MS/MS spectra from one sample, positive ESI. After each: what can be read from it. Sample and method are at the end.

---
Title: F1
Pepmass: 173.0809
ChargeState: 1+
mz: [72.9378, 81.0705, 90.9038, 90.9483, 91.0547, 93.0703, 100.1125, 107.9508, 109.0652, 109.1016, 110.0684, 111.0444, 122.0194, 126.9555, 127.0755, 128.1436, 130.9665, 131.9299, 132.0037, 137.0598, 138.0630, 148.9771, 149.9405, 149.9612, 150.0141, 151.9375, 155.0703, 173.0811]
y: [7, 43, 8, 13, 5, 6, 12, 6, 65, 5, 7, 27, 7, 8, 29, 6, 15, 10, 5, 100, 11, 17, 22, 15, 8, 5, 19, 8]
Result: C8H13O4+; most likely C8H12O4 as [M+H]+. No structure assigned. Confidence 0.81. Elutes at 1.4 min.
Peaks:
m/z 173.0811 precursor
m/z 155.0703 C8H11O3+
m/z 137.0598 C8H9O2+
m/z 127.0755 C7H11O2+
m/z 111.0444 C6H7O2+
m/z 109.0652 C7H9O+
m/z 93.0703 C7H9+
m/z 91.0547 C7H7+
m/z 81.0705 C6H9+

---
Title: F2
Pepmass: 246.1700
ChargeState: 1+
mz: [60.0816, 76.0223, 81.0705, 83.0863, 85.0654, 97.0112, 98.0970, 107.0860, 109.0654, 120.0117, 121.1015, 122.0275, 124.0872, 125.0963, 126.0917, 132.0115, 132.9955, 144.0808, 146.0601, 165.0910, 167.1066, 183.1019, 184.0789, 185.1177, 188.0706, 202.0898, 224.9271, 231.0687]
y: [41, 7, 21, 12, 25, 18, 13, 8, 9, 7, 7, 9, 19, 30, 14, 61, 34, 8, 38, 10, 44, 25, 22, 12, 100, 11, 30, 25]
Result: Best ion formula, uncertain: C12H24NO4+. Much of the strong signal is not assigned to this ion. Elutes at 1.6 min.

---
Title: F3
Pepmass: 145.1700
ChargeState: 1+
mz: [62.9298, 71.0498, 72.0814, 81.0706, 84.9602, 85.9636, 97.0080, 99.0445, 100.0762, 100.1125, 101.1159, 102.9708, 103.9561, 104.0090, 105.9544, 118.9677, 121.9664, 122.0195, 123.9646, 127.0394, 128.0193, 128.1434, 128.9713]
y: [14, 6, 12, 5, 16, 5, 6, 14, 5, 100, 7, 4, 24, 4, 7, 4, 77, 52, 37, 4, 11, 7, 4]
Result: C8H21N2+; most likely C8H20N2 as [M+H]+. No structure assigned. Much of the strong signal is not assigned to this ion. Elutes at 1.5 min.

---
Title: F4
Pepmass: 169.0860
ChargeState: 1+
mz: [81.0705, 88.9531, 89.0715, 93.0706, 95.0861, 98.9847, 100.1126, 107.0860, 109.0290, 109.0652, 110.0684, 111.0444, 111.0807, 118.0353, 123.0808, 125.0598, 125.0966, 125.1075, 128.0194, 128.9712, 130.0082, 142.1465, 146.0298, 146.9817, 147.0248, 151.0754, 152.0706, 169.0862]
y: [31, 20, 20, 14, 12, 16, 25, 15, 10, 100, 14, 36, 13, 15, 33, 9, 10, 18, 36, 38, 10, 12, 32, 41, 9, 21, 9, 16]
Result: C9H13O3+; most likely C9H12O3 as [M+H]+. No structure assigned. Elutes at 1.4 min.

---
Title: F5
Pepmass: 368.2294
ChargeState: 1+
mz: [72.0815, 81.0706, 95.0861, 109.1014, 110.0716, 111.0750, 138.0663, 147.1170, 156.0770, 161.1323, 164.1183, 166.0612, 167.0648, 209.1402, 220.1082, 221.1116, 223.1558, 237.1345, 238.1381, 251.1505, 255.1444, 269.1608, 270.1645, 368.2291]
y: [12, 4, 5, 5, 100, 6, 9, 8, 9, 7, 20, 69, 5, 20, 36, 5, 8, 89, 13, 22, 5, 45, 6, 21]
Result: Tentatively CC(C)CC(NC(=O)C(Cc1cnc[nH]1)NC(=O)C(N)C(C)C)C(=O)O or a related isomer (C17H29N5O4, [M+H]+). Likely class: Polypeptides. Confidence 0.52. Elutes at 1.4 min.
Peaks:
m/z 368.2291 precursor
m/z 269.1608 C12H21N4O3+
m/z 251.1505 C12H19N4O2+
m/z 237.1345 C11H17N4O2+
m/z 223.1558 C11H19N4O+
m/z 220.1082 C11H14N3O2+
m/z 209.1402 C10H17N4O+
m/z 166.0612 C7H8N3O2+
m/z 164.1183 C9H14N3+
m/z 161.1323 C12H17+
m/z 156.0770 C6H10N3O2+
m/z 147.1170 C11H15+
m/z 138.0663 C6H8N3O+
m/z 110.0716 C5H8N3+
m/z 109.1014 C8H13+
m/z 95.0861 C7H11+
m/z 81.0706 C6H9+
m/z 72.0815 C4H10N+
Candidates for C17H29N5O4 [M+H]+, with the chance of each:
CCC(C)C(NC(=O)C(Cc1cnc[nH]1)NC(=O)C(N)C(C)C)C(=O)O, p=0.12
CC(C)CC(NC(=O)C(Cc1cnc[nH]1)NC(=O)C(N)C(C)C)C(=O)O, p=0.12
not listed, p=0.76

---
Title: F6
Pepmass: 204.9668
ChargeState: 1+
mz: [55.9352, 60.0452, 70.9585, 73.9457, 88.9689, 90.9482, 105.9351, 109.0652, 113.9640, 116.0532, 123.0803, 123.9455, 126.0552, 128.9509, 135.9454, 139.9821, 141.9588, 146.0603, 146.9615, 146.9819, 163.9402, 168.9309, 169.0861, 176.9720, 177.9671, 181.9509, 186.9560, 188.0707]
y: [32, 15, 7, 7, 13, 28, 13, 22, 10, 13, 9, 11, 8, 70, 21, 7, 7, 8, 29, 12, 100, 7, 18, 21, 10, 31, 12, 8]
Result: Reads as inorganic or metal-containing ion. Confidence 0.80. Elutes at 1.6 min.

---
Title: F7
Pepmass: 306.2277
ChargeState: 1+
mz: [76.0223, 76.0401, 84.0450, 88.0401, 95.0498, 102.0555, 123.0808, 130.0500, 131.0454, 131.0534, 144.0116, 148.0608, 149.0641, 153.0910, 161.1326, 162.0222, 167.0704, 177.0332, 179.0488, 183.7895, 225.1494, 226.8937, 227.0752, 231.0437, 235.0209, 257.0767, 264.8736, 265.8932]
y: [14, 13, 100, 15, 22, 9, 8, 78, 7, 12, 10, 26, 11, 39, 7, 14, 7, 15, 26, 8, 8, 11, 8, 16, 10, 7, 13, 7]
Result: Best ion formula, uncertain: C15H32NO5+. This spectrum alone may not be enough to confirm it. Confidence 0.79. Elutes at 1.5 min.
Peaks:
m/z 225.1494 C13H21O3+
m/z 167.0704 C9H11O3+
m/z 161.1326 C12H17+
m/z 153.0910 C9H13O2+
m/z 123.0808 C8H11O+
m/z 95.0498 C6H7O+

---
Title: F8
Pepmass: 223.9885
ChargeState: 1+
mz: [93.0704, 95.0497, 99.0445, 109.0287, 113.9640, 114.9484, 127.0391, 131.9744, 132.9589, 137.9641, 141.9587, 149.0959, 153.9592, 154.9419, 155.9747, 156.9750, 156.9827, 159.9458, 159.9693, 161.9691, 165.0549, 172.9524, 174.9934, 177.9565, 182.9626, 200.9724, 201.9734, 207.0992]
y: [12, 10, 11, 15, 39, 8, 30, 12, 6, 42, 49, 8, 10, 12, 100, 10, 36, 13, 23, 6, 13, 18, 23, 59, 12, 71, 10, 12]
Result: Reads as inorganic or metal-containing ion. Confidence 0.80. Elutes at 1.4 min.

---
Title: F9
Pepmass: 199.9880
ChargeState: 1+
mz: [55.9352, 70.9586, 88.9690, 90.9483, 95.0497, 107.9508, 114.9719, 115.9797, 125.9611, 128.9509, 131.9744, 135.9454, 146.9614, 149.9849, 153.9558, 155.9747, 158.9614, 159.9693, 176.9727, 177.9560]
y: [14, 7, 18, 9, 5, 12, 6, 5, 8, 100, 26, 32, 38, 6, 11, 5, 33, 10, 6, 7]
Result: Reads as inorganic or metal-containing ion. Confidence 0.80. Elutes at 1.4 min.

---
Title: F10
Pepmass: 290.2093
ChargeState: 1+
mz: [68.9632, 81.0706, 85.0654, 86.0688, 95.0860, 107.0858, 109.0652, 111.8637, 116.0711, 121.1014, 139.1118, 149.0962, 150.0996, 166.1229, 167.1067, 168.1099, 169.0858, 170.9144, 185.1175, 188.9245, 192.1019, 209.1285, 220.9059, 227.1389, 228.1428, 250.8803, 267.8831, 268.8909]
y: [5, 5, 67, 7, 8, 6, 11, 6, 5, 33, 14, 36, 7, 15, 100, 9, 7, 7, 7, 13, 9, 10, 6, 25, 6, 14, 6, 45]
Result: By mass alone: 166.1229 C10H16NO+, 139.1118 C9H15O+, 121.1014 C9H13+, 116.0711 C5H10NO2+, 109.0652 C7H9O+, 107.0858 C8H11+, 95.0860 C7H11+, 85.0654 C5H9O+. Formula: undetermined. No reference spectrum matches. Elutes at 1.4 min.

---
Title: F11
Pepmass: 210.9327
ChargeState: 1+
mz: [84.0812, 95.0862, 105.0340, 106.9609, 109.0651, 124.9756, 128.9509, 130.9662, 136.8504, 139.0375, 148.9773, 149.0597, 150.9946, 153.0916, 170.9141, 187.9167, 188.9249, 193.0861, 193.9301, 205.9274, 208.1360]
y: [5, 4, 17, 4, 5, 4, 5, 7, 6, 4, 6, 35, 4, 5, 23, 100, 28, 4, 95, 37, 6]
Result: Reads as inorganic or metal-containing ion. Confidence 0.80. Elutes at 1.5 min.

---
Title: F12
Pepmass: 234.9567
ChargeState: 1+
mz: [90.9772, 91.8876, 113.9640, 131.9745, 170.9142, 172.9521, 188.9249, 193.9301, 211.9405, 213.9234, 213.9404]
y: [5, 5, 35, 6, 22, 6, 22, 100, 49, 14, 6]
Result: Reads as inorganic or metal-containing ion. Confidence 0.80. Elutes at 1.5 min.

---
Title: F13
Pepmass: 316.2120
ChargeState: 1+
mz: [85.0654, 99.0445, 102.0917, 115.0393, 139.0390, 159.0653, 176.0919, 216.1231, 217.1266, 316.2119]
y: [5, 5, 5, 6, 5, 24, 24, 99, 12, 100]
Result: Tentatively COC(=O)CCC(=O)OCCN1C(C)(C)CC(O)CC1(C)C (C16H29NO5, [M+H]+). Confidence 0.65. Elutes at 1.5 min.
Peaks:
m/z 316.2119 precursor
m/z 216.1231 C10H18NO4+
m/z 176.0919 C7H14NO4+
m/z 159.0653 C7H11O4+
m/z 139.0390 C7H7O3+
m/z 115.0393 C5H7O3+
m/z 102.0917 C5H12NO+
m/z 99.0445 C5H7O2+
m/z 85.0654 C5H9O+
Candidates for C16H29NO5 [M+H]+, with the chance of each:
COC(=O)CCC(=O)OCCN1C(C)(C)CC(O)CC1(C)C, p=0.65
C=C(CC(=O)OC)OOCCN1C(C)(C)CC(O)CC1(C)C, p=0.06
COC(=O)CCC(=O)OCCN1C(C)(C)CCC(O)C1(C)C, p=0.03
not listed, p=0.26

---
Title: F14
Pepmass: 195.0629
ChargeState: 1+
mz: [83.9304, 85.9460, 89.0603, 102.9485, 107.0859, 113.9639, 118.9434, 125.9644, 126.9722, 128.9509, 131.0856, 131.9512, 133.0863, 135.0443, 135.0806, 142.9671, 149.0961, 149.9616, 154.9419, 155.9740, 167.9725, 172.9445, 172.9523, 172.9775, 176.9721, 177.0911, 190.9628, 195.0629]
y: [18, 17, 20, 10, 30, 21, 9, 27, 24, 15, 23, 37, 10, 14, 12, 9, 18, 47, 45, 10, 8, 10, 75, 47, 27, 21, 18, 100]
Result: Composition C8H12NaO4+; not identified further. This ion alone may not settle the call. Much of the strong signal is not assigned to this ion. Elutes at 1.4 min.

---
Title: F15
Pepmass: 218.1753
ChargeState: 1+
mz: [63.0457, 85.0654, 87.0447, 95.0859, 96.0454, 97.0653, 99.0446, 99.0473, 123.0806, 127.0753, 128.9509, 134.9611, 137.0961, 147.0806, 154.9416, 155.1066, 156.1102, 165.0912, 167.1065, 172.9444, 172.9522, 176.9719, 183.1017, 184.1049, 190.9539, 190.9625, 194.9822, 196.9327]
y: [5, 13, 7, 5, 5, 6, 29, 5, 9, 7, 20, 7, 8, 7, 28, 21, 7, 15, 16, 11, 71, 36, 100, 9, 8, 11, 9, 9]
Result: C11H24NO3+; most likely C11H20O3 as [M+NH4]+. No structure assigned. Much of the strong signal is not assigned to this ion. Elutes at 1.6 min.

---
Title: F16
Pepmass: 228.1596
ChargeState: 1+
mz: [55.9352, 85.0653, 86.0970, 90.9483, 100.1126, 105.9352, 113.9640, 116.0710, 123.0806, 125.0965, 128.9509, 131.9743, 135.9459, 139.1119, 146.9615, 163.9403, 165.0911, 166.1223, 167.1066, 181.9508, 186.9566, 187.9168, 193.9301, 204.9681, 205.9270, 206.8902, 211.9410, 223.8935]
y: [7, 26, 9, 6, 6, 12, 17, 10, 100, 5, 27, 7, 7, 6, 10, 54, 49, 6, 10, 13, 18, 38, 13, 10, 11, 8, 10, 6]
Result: C12H22NO3+; most likely C12H18O3 as [M+NH4]+. No structure assigned. Elutes at 1.4 min.

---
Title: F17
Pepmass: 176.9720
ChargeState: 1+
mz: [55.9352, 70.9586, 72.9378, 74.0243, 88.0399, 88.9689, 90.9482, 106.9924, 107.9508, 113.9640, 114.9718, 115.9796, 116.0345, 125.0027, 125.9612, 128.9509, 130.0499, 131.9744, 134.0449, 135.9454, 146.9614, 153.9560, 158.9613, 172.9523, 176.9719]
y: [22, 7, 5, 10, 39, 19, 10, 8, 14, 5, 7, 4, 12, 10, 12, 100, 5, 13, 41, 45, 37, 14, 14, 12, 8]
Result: Reads as inorganic or metal-containing ion. Confidence 0.80. Elutes at 1.4 min.

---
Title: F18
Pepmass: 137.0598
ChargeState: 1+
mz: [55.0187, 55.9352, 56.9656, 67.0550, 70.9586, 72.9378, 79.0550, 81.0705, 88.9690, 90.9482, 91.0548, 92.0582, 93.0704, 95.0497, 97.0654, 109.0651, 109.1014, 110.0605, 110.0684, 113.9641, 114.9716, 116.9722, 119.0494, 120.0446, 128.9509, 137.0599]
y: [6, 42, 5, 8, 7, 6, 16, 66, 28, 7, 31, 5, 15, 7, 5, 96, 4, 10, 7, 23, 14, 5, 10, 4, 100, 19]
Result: Composition C8H9O2+; not identified further. Confidence 1.00. Elutes at 1.4 min.
Peaks:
m/z 137.0599 precursor
m/z 119.0494 C8H7O+
m/z 109.0651 C7H9O+
m/z 95.0497 C6H7O+
m/z 93.0704 C7H9+
m/z 91.0548 C7H7+
m/z 81.0705 C6H9+
m/z 79.0550 C6H7+
m/z 67.0550 C5H7+
m/z 55.0187 C3H3O+

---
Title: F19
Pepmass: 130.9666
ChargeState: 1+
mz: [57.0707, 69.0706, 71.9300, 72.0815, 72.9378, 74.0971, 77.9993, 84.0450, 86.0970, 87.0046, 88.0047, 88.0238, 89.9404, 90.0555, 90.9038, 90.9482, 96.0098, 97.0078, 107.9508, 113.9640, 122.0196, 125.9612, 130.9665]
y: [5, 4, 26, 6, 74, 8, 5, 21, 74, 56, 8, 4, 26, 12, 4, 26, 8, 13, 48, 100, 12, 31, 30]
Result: Likely iron adduct ion: FeC2H5NO2+. Confidence 0.97. Elutes at 1.5 min.

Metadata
Sample origin: Homo sapiens
Mass spectrometer: Q Exactive
Study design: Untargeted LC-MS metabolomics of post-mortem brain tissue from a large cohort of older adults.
Material: brain tissue
Data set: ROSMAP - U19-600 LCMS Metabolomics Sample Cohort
